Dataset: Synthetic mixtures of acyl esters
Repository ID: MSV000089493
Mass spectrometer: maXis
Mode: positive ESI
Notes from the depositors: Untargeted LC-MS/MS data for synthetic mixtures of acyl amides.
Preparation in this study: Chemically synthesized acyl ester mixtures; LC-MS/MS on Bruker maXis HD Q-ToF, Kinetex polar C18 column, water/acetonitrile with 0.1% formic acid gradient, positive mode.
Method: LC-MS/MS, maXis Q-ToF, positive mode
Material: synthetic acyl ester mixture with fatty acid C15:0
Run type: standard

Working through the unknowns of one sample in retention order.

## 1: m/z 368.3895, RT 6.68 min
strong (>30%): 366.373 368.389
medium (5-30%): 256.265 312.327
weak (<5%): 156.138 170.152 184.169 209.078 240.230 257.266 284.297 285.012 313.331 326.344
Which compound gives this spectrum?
Ion formula probably C24H50NO+.

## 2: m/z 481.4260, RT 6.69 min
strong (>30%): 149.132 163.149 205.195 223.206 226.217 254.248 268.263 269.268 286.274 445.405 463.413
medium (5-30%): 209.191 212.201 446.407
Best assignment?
Losses from the precursor: 2 H2O to 445.405. Fragments with one fitting formula: 163.149 C12H19+, 149.132 C11H17+. Formula: undetermined. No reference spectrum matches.

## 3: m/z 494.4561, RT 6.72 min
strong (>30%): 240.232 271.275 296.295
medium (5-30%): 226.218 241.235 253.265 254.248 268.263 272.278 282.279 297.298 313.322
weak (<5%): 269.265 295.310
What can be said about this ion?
Likely formula C31H59NO3 ([M+H]+, ion C31H60NO3+). A better scan would help confirm this. (p = 0.85).
Fragment ions: 240.232: C15H30NO+; 254.248: C16H32NO+; 268.263: C17H34NO+; 282.279: C18H36NO+; 296.295: C19H38NO+

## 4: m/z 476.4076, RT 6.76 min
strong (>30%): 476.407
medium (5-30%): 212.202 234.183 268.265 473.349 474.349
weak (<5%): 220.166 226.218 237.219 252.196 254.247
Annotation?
Composition C28H55NNaO3+; not identified further. This ion alone may not settle the call.

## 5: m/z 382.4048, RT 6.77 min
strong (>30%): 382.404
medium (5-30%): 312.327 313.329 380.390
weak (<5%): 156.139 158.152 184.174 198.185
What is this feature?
Likely amylamine-C20:0, CCCCCCCCCCCCCCCCCCCC(=O)NCCCCC or a close isomer (C25H51NO, [M+H]+). Likely class: Fatty Acyls. (p = 0.81).
Ranked candidates for C25H51NO [M+H]+: amylamine-C20:0, CCCCCCCCCCCCCCCCCCCC(=O)NCCCCC: 0.23; CCCCCCCCCCCCCCCCCCCC(=O)NCC(C)CC (in silico): 0.05; CCCCCCCCCCCCCCCCCCCC(=O)NCCC(C)C (in silico): 0.03; none of these: 0.69
Fragment ions: 156.139: C9H18NO+; 312.327: C20H42NO+; 382.404: precursor

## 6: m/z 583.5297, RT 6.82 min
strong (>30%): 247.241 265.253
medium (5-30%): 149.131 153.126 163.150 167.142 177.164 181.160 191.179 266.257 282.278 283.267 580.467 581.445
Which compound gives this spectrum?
Ranked ion formulas (unconfirmed): C36H71O5+ (score 0.60, explains 42%). If right, neutral C36H70O5, [M+H]+. Assuming C36H71O5+: main product ions: 265.253 C18H33O+, 247.241 C18H31+, 191.179 C14H23+, 177.164 C13H21+, 167.142 C11H19O+. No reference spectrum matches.

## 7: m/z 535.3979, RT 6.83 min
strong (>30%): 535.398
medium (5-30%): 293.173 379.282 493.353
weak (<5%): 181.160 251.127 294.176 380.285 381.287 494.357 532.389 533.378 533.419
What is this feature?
Ion formula probably C30H56NaO6+. (p = 0.51).
Fragment ions: 251.127: C14H19O4+; 379.282: C21H40NaO4+; 535.398: precursor

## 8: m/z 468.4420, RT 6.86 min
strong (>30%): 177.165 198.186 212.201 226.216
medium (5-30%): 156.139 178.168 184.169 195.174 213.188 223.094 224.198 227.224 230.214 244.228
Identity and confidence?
Likely formula C29H57NO3 ([M+H]+, ion C29H58NO3+). Likely class: Fatty Acyls. A better scan would help confirm this. (p = 0.90).
Ranked candidates for C29H57NO3 [M+H]+: CCCCCCCCCCCCCCCCCC(=O)NCCCCCCCCCCC(=O)O (in silico): 0.11; [6-(2-methylbutylamino)-6-oxohexyl] octadecanoate, CCCCCCCCCCCCCCCCCC(=O)OCCCCCC(=O)NCC(C)CC: 0.03; 2-(octadecanoylamino)undecanoic acid, CCCCCCCCCCCCCCCCCC(=O)NC(CCCCCCCCC)C(=O)O: 0.03; none of these: 0.83
Fragment ions: 184.169: C11H22NO+; 195.174: C13H23O+; 212.201: C13H26NO+; 226.216: C14H28NO+; 244.228: C14H30NO2+

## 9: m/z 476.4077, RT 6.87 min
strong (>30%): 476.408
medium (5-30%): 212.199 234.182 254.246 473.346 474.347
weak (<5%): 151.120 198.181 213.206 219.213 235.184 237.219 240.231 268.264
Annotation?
Ion formula probably C28H55NNaO3+. This ion alone may not settle the call.

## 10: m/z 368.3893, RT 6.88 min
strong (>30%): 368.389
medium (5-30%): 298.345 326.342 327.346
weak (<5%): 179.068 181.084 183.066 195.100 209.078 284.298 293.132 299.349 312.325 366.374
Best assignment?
Ion formula probably C24H50NO+. A better scan would help confirm this. (p = 0.77).
Fragment ions: 312.325: C20H42NO+; 326.342: C21H44NO+; 368.389: precursor

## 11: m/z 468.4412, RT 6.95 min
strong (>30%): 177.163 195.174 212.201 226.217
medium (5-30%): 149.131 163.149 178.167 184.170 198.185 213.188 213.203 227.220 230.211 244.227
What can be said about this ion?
Ion formula probably C29H58NO3+. (p = 0.78).
Fragment ions: 163.149: C12H19+; 177.163: C13H21+; 184.170: C11H22NO+; 195.174: C13H23O+; 198.185: C12H24NO+; 212.201: C13H26NO+; 226.217: C14H28NO+; 230.211: C13H28NO2+; 244.227: C14H30NO2+

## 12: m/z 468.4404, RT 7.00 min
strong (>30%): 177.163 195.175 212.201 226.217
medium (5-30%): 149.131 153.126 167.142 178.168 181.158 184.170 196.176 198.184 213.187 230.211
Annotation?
Ion formula probably C29H58NO3+. (p = 0.78).
Fragment ions: 177.163: C13H21+; 184.170: C11H22NO+; 195.175: C13H23O+; 198.184: C12H24NO+; 212.201: C13H26NO+; 226.217: C14H28NO+; 230.211: C13H28NO2+

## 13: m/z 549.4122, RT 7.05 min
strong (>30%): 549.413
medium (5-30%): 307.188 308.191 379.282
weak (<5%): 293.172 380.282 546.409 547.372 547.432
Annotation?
Ion formula probably C31H58NaO6+.
Fragment ions: 293.172: C15H26NaO4+; 307.188: C16H28NaO4+; 549.413: precursor

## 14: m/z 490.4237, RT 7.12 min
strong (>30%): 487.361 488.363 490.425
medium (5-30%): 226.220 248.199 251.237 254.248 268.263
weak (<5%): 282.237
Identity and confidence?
Composition C29H57NNaO3+; not identified further. This ion alone may not settle the call. Much of the strong signal is not assigned to this ion.

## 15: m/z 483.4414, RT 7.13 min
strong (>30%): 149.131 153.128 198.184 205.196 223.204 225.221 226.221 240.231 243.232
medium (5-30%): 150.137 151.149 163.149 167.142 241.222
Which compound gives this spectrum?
Likely formula C30H58O4 ([M+H]+, ion C30H59O4+).

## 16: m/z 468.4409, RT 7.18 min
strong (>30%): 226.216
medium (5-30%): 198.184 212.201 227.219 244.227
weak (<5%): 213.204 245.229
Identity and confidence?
Ion formula probably C29H58NO3+. A better scan would help confirm this. (p = 0.70).
Fragment ions: 198.184: C12H24NO+; 212.201: C13H26NO+; 226.216: C14H28NO+; 244.227: C14H30NO2+

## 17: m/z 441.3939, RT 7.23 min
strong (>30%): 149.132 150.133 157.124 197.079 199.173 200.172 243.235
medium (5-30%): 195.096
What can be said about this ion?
Likely 3-hydroxy lauric acid-C15:0, CCCCCCCCCCCCCCC(=O)OC(CCCCCCCCC)CC(=O)O or a close isomer (C27H52O4, [M+H]+). Much of the strong signal is not assigned to this ion.

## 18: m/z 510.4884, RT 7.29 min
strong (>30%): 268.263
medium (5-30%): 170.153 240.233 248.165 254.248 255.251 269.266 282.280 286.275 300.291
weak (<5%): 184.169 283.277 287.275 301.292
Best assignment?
Likely formula C32H63NO3 ([M+H]+, ion C32H64NO3+). (p = 0.82).
Fragment ions: 170.153: C10H20NO+; 240.233: C15H30NO+; 254.248: C16H32NO+; 268.263: C17H34NO+; 282.280: C18H36NO+; 286.275: C17H36NO2+; 300.291: C18H38NO2+

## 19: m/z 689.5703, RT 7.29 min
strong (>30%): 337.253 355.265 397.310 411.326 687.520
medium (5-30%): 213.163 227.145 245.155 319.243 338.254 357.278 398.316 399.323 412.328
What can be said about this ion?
Likely formula C43H76O6 ([M+H]+, ion C43H77O6+).

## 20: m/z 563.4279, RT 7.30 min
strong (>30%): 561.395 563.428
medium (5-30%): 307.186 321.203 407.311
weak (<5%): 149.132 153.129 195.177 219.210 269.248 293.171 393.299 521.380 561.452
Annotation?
Ion formula probably C32H60NaO6+.

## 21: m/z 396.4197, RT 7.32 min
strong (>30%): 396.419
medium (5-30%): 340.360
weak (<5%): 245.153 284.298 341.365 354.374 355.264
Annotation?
Ion formula probably C26H54NO+. A better scan would help confirm this.

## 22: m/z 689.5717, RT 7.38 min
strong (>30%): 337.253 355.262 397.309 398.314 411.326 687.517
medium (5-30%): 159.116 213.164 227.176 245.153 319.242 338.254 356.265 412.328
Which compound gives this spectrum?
Likely formula C43H76O6 ([M+H]+, ion C43H77O6+). Much of the strong signal is not assigned to this ion.

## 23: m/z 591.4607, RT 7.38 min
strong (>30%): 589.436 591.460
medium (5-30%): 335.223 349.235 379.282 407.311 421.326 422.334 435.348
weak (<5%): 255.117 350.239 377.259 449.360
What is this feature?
Ion formula probably C34H64NaO6+. This ion alone may not settle the call.

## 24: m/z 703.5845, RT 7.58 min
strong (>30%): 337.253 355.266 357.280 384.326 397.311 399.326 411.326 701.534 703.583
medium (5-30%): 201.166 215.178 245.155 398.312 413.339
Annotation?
Formula: undetermined. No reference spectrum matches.

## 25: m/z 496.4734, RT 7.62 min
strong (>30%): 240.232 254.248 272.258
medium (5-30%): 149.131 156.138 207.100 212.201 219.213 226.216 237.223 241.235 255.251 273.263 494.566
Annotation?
Likely formula C31H61NO3 ([M+H]+, ion C31H62NO3+). Likely class: Fatty Acyls. (p = 0.90).
Fragment ions: 156.138: C9H18NO+; 212.201: C13H26NO+; 226.216: C14H28NO+; 240.232: C15H30NO+; 254.248: C16H32NO+; 272.258: C16H34NO2+

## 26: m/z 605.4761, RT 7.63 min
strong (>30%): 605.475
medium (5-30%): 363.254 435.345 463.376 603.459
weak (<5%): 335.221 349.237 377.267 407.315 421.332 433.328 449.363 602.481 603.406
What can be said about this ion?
Ion formula probably C37H65O6+. (p = 0.58).
Fragment ions: 335.221: C20H31O4+; 349.237: C21H33O4+; 363.254: C22H35O4+; 377.267: C23H37O4+; 407.315: C25H43O4+; 421.332: C26H45O4+; 435.345: C27H47O4+; 449.363: C28H49O4+; 463.376: C29H51O4+; 605.475: precursor

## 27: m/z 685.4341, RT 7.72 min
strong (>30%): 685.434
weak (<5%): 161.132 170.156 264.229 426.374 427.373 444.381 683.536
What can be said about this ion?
Composition C42H63NaO4P+; not identified further. This ion alone may not settle the call.

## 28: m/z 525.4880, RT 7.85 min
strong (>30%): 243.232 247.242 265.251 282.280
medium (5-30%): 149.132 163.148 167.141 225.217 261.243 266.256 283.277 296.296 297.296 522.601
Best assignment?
Composition C33H65O4+; not identified further.

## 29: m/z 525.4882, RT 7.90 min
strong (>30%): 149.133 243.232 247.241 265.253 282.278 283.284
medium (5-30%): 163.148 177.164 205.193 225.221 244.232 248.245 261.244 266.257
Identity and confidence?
Composition C33H65O4+; not identified further. Likely class: Fatty Acyls. (p = 1.00).
Fragment ions: 149.133: C11H17+; 163.148: C12H19+; 177.164: C13H21+; 225.221: C15H29O+; 243.232: C15H31O2+; 247.241: C18H31+; 265.253: C18H33O+
